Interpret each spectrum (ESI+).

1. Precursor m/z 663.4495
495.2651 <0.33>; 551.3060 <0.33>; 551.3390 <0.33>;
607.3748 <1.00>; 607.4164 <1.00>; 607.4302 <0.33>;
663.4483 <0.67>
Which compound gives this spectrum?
Tentative composition C42H64O4P+. This scan alone may not settle the call. Some main peaks are unassigned, so the spectrum may be mixed. The spectrum may be mixed. RT = 586 s

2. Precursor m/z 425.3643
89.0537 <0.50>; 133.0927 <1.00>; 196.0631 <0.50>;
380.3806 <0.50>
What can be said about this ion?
Tentative composition C22H50NO6+. The selected precursor is its M+1 isotope peak. The spectrum may be mixed. RT = 586 s

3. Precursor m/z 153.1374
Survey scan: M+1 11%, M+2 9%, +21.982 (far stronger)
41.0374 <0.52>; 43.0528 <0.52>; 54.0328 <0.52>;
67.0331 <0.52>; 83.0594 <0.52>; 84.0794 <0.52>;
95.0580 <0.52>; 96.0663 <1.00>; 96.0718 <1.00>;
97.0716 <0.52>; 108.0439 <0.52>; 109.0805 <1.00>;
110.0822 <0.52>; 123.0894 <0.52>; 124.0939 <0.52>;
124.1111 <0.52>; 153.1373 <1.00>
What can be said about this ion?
Tentative composition C9H17N2+. This scan alone may not settle the call. Some main peaks are unassigned, so the spectrum may be mixed. RT = 587 s

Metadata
Sample origin: Homo sapiens
Acquired on: ABI Sciex 6600 TripleTOF
Genotype: circLARP2 knockout
Material: Cultured cells
Strain: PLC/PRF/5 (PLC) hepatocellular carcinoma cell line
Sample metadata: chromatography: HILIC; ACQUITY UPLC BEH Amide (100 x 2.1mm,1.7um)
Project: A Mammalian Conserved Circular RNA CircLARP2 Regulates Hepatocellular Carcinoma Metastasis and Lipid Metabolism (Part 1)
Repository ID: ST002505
